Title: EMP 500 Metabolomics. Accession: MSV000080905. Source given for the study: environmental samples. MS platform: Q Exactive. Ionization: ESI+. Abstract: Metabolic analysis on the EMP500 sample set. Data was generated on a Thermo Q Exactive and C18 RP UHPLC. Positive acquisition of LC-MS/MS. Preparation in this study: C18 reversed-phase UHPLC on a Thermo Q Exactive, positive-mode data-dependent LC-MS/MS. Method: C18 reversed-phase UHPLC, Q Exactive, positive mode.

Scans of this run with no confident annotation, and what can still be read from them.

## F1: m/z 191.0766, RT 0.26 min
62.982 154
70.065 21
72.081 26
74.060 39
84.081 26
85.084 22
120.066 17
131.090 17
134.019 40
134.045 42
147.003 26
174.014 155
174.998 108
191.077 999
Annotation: Fragments with one fitting formula: 120.066 C4H10NO3+. No confident formula. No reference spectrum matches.

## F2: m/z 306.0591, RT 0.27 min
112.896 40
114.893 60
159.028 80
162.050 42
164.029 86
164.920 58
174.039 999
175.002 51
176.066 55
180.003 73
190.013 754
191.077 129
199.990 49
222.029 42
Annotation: Tentative formulas, best first: C15H13FNO3S+ 0.08. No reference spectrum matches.

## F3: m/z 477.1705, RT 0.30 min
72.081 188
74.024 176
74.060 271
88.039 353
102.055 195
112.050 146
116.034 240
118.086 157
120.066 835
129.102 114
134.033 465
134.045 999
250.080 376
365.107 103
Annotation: Fragments with one fitting formula: 129.102 C6H13N2O+, 120.066 C4H10NO3+, 118.086 C5H12NO2+, 116.034 C4H6NO3+, 112.050 C4H6N3O+, 102.055 C4H8NO2+, 88.039 C3H6NO2+, 74.060 C3H8NO+, 74.024 C2H4NO2+, 72.081 C4H10N+. No confident formula. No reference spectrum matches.

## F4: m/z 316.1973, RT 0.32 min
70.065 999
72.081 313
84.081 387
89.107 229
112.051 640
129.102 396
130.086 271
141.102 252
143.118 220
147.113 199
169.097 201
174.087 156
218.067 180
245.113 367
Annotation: Best ion formula, uncertain: C13H26N5O4+.
Peak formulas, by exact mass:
  70.065 C4H8N+
  72.081 C4H10N+
  84.081 C5H10N+
  89.107 C4H13N2+
  112.051 C4H6N3O+
  129.102 C6H13N2O+ loss of C7H13N3O3
  130.086 C6H12NO2+ loss of C7H14N4O2
  141.102 C7H13N2O+ loss of C6H13N3O3
  143.118 C7H15N2O+ loss of C6H11N3O3
  147.113 C6H15N2O2+ loss of C7H11N3O2
  169.097 C8H13N2O2+ loss of C5H13N3O2
  174.087 C6H12N3O3+ loss of C7H14N2O
  245.113 C8H15N5O4+•

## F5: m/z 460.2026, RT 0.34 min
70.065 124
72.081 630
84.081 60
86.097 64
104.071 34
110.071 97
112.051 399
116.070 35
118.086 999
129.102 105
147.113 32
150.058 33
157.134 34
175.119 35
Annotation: Fragments with one fitting formula: 118.086 C5H12NO2+, 112.051 C4H6N3O+, 110.071 C5H8N3+, 86.097 C5H12N+, 84.081 C5H10N+, 72.081 C4H10N+, 70.065 C4H8N+. No confident formula. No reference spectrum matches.

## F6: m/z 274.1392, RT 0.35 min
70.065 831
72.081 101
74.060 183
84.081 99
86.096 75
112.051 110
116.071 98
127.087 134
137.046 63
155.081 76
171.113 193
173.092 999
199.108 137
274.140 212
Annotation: Tentatively Thr-Pro-Gly, CC(O)C(N)C(=O)N1CCCC1C(=O)NCC(=O)O or a related isomer (C11H19N3O5, [M+H]+). Likely class: Carboxylic acids and derivatives.
Peak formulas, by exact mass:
  70.065 C4H8N+
  72.081 C4H10N+
  74.060 C3H8NO+
  84.081 C5H10N+ loss of C6H10N2O5
  86.096 C5H12N+ loss of C6H8N2O5
  112.051 C4H6N3O+ loss of C7H14O4
  116.071 C5H10NO2+ loss of C6H10N2O3
  127.087 C6H11N2O+ loss of C5H9NO4
  155.081 C7H11N2O2+ loss of C4H9NO3
  171.113 C8H15N2O2+ loss of C3H5NO3
  173.092 C7H13N2O3+ loss of C4H7NO2
  199.108 C9H15N2O3+ loss of C2H5NO2
  274.140 C11H20N3O5+ precursor
Chance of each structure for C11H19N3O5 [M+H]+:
  0.35 Thr-Pro-Gly, CC(O)C(N)C(=O)N1CCCC1C(=O)NCC(=O)O
  0.65 none of these

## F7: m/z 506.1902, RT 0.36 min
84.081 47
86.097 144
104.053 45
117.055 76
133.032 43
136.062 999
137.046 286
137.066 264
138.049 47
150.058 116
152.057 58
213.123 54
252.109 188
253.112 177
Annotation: Fragments with one fitting formula: 136.062 C5H6N5+, 117.055 C5H9O3+, 86.097 C5H12N+. Commonly read as 136.062 (protonated adenine), though other structures fit. No confident formula. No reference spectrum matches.

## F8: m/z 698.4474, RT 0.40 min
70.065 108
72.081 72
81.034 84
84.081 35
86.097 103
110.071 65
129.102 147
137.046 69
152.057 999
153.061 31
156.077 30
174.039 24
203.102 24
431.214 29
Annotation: Fragments with one fitting formula: 129.102 C6H13N2O+, 110.071 C5H8N3+, 86.097 C5H12N+, 81.034 C5H5O+, 72.081 C4H10N+, 70.065 C4H8N+. No confident formula. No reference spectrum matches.

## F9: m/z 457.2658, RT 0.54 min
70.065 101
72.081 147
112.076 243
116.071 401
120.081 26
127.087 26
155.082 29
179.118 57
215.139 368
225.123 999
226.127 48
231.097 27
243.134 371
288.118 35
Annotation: Likely formula C21H36N4O7 ([M+H]+, ion C21H37N4O7+).
Peak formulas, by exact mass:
  70.065 C4H8N+
  72.081 C4H10N+
  112.076 C6H10NO+
  116.071 C5H10NO2+
  179.118 C10H15N2O+
  215.139 C10H19N2O3+
  225.123 C11H17N2O3+
  243.134 C11H19N2O4+

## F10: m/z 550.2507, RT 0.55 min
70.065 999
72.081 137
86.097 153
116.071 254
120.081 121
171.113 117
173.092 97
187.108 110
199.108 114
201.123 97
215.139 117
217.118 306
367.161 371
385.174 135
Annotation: Fragments with one fitting formula: 173.092 C7H13N2O3+, 120.081 C8H10N+, 116.071 C5H10NO2+, 86.097 C5H12N+, 72.081 C4H10N+, 70.065 C4H8N+. Commonly read as 86.097 (leucine or isoleucine immonium), 70.065 (proline immonium), though other structures fit. No confident formula. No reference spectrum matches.

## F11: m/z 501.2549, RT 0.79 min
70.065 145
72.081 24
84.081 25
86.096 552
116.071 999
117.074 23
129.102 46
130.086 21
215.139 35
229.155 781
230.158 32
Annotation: Fragments with one fitting formula: 116.071 C5H10NO2+, 86.096 C5H12N+, 70.065 C4H8N+. Commonly read as 86.096 (leucine or isoleucine immonium), though other structures fit. Tentative formulas, best first: C22H37N4O9+ 0.23. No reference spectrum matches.

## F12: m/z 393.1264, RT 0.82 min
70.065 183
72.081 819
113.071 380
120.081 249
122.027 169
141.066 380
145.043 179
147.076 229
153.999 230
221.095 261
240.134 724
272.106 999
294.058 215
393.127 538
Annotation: Fragments with one fitting formula: 147.076 C5H11N2O3+, 141.066 C6H9N2O2+, 120.081 C8H10N+, 113.071 C5H9N2O+, 72.081 C4H10N+, 70.065 C4H8N+. Commonly read as 120.081 (phenylalanine immonium), 70.065 (proline immonium), though other structures fit. No confident formula. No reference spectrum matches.

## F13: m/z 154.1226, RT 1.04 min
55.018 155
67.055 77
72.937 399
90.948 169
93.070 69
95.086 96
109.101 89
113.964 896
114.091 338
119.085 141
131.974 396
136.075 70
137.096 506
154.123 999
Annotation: Composition C9H16NO+; not identified further. This ion alone may not settle the call.

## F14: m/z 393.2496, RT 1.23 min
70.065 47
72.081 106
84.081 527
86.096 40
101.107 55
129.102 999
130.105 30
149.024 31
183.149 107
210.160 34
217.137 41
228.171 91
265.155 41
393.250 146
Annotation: Tentatively Lys-Val-Phe, CC(C)C(NC(=O)C(N)CCCCN)C(=O)NC(Cc1ccccc1)C(=O)O or a related isomer (C20H32N4O4, [M+H]+). Likely class: Polypeptides.
Peak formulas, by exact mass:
  70.065 C4H8N+
  72.081 C4H10N+
  84.081 C5H10N+
  86.096 C5H12N+
  101.107 C5H13N2+
  129.102 C6H13N2O+
  183.149 C10H19N2O+
  228.171 C11H22N3O2+ loss of C9H11NO2
  265.155 C14H21N2O3+ loss of C6H12N2O
  393.250 C20H33N4O4+ precursor
Chance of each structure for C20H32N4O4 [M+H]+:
  0.67 Lys-Val-Phe, CC(C)C(NC(=O)C(N)CCCCN)C(=O)NC(Cc1ccccc1)C(=O)O
  0.33 none of these

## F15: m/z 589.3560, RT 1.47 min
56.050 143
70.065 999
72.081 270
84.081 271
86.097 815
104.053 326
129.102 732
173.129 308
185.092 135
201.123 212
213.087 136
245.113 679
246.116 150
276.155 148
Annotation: Fragments with one fitting formula: 129.102 C6H13N2O+, 86.097 C5H12N+, 84.081 C5H10N+, 72.081 C4H10N+, 70.065 C4H8N+, 56.050 C3H6N+. Commonly read as 86.097 (leucine or isoleucine immonium), 84.081 (lysine or pipecolate immonium), 70.065 (proline immonium), though other structures fit. Tentative formulas, best first: C26H49N6O9+ 0.42. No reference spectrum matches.

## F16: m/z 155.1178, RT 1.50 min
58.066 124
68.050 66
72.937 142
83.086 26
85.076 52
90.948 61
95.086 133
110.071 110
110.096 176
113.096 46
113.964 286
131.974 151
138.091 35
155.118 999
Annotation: Likely formula C8H14N2O ([M+H]+, ion C8H15N2O+).

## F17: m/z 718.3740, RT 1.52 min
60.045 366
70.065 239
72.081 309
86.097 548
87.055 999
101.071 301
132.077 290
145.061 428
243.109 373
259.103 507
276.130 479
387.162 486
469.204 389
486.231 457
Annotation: Fragments with one fitting formula: 145.061 C5H9N2O3+, 101.071 C4H9N2O+, 87.055 C3H7N2O+, 86.097 C5H12N+, 72.081 C4H10N+, 70.065 C4H8N+, 60.045 C2H6NO+. Commonly read as 86.097 (leucine or isoleucine immonium), 70.065 (proline immonium), though other structures fit. No confident formula. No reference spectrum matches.

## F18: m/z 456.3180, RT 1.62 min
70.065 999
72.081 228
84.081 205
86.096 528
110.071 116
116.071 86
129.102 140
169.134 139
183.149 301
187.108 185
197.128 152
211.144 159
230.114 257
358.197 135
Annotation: Best ion formula, uncertain: C22H42N5O5+.
Peak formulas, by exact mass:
  70.065 C4H8N+
  72.081 C4H10N+
  84.081 C5H10N+
  86.096 C5H12N+
  110.071 C5H8N3+
  116.071 C5H10NO2+
  129.102 C6H13N2O+
  169.134 C9H17N2O+
  183.149 C10H19N2O+
  187.108 C8H15N2O3+
  197.128 C10H17N2O2+
  211.144 C11H19N2O2+
  230.114 C9H16N3O4+

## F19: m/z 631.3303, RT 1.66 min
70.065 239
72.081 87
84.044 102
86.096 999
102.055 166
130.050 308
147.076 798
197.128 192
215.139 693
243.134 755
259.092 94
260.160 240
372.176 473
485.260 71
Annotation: Fragments with one fitting formula: 147.076 C5H11N2O3+, 130.050 C5H8NO3+, 102.055 C4H8NO2+, 86.096 C5H12N+, 84.044 C4H6NO+, 72.081 C4H10N+, 70.065 C4H8N+. Commonly read as 86.096 (leucine or isoleucine immonium), 70.065 (proline immonium), though other structures fit. No confident formula. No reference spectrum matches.

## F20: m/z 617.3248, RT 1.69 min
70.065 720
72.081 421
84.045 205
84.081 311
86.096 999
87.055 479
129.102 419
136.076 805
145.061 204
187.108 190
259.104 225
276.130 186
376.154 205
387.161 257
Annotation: Fragments with one fitting formula: 145.061 C5H9N2O3+, 87.055 C3H7N2O+, 86.096 C5H12N+, 84.081 C5H10N+, 84.045 C4H6NO+, 72.081 C4H10N+, 70.065 C4H8N+. Commonly read as 86.096 (leucine or isoleucine immonium), 84.081 (lysine or pipecolate immonium), 84.045 (glutamate or glutamine fragment), though other structures fit. No confident formula. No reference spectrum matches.

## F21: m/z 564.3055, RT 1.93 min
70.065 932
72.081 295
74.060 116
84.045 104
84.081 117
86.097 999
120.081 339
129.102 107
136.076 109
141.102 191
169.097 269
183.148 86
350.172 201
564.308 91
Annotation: Best ion formula, uncertain: C28H48NNaO7P+. This spectrum alone may not be enough to confirm it.
Peak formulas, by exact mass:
  70.065 C4H8N+
  72.081 C4H10N+
  74.060 C3H8NO+
  84.045 C4H6NO+
  84.081 C5H10N+
  86.097 C5H12N+
  120.081 C8H10N+
  136.076 C8H10NO+
  564.308 C28H48NNaO7P+ precursor

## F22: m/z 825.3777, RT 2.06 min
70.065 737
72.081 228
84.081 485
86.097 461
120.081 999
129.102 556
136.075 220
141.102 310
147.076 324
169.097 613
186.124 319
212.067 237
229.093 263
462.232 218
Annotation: Fragments with one fitting formula: 147.076 C5H11N2O3+, 141.102 C7H13N2O+, 129.102 C6H13N2O+, 120.081 C8H10N+, 86.097 C5H12N+, 84.081 C5H10N+, 72.081 C4H10N+, 70.065 C4H8N+. Commonly read as 120.081 (phenylalanine immonium), 84.081 (lysine or pipecolate immonium), 70.065 (proline immonium), though other structures fit. No confident formula. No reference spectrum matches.

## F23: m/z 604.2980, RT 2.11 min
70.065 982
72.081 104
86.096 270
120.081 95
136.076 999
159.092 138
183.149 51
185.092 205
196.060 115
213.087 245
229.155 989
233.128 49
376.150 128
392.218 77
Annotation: Likely formula C29H41N5O9 ([M+H]+, ion C29H42N5O9+).
Peak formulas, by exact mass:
  70.065 C4H8N+
  72.081 C4H10N+
  86.096 C5H12N+
  120.081 C8H10N+
  136.076 C8H10NO+
  159.092 C10H11N2+
  183.149 C10H19N2O+
  185.092 C8H13N2O3+
  196.060 C9H10NO4+
  213.087 C9H13N2O4+
  229.155 C11H21N2O3+
  233.128 C13H17N2O2+
  376.150 C18H22N3O6+
  392.218 C20H30N3O5+

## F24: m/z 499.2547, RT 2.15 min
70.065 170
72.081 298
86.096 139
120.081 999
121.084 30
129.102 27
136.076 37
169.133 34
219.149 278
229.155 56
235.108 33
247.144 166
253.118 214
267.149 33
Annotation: Best ion formula, uncertain: C26H35N4O6+.
Peak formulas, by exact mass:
  70.065 C4H8N+
  72.081 C4H10N+
  86.096 C5H12N+
  120.081 C8H10N+
  219.149 C13H19N2O+
  229.155 C11H21N2O3+
  247.144 C14H19N2O2+
  253.118 C12H17N2O4+

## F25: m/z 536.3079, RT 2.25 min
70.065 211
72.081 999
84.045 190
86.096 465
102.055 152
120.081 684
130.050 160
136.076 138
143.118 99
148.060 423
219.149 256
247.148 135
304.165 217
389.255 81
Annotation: Best ion formula, uncertain: C26H42N5O7+. This ion alone may not settle the call.
Peak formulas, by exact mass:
  70.065 C4H8N+
  72.081 C4H10N+
  84.045 C4H6NO+
  86.096 C5H12N+
  102.055 C4H8NO2+
  120.081 C8H10N+
  130.050 C5H8NO3+
  136.076 C8H10NO+
  143.118 C7H15N2O+
  148.060 C5H10NO4+
  219.149 C13H19N2O+
  247.148 C19H19+
  304.165 C16H22N3O3+

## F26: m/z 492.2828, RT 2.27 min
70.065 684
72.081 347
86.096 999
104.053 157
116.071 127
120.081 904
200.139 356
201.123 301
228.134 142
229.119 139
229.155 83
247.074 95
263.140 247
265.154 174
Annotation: Fragments with one fitting formula: 120.081 C8H10N+, 116.071 C5H10NO2+, 86.096 C5H12N+, 72.081 C4H10N+, 70.065 C4H8N+. Commonly read as 120.081 (phenylalanine immonium), 86.096 (leucine or isoleucine immonium), 70.065 (proline immonium), though other structures fit. No confident formula. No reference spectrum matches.

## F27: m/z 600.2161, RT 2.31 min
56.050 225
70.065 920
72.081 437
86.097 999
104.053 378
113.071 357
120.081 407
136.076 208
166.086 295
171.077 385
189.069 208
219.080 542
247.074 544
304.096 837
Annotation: Best ion formula, uncertain: C25H38N5O8S2+.
Peak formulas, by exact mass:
  56.050 C3H6N+
  70.065 C4H8N+
  72.081 C4H10N+
  86.097 C5H12N+
  104.053 C4H10NS+
  113.071 C5H9N2O+
  120.081 C8H10N+
  136.076 C8H10NO+
  166.086 C9H12NO2+
  171.077 C7H11N2O3+
  189.069 C7H13N2O2S+
Chance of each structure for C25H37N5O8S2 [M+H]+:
  0.11 CSCCC(N)C(=O)NC(CC(=O)O)C(=O)NC(CCSC)C(=O)NCC(=O)NC(Cc1ccccc1)C(=O)O (in silico)
  0.89 none of these

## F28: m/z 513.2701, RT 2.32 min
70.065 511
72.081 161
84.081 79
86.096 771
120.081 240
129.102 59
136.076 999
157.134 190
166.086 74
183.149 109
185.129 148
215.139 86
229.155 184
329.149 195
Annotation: Best ion formula, uncertain: C27H37N4O6+.
Peak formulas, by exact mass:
  70.065 C4H8N+
  72.081 C4H10N+
  84.081 C5H10N+
  86.096 C5H12N+
  120.081 C8H10N+
  129.102 C6H13N2O+
  136.076 C8H10NO+
  157.134 C8H17N2O+
  166.086 C9H12NO2+
  183.149 C10H19N2O+
  185.129 C9H17N2O2+
  215.139 C10H19N2O3+
  229.155 C11H21N2O3+
  329.149 C18H21N2O4+ loss of C9H16N2O2

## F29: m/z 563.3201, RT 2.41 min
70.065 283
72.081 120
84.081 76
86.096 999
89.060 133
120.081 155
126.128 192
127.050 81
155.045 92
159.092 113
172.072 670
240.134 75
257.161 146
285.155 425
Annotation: Fragments with one fitting formula: 159.092 C10H11N2+, 155.045 C6H7N2O3+, 127.050 C5H7N2O2+, 126.128 C8H16N+, 120.081 C8H10N+, 89.060 C4H9O2+, 86.096 C5H12N+, 84.081 C5H10N+, 72.081 C4H10N+, 70.065 C4H8N+. Commonly read as 120.081 (phenylalanine immonium), 86.096 (leucine or isoleucine immonium), 70.065 (proline immonium), though other structures fit. No confident formula. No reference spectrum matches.
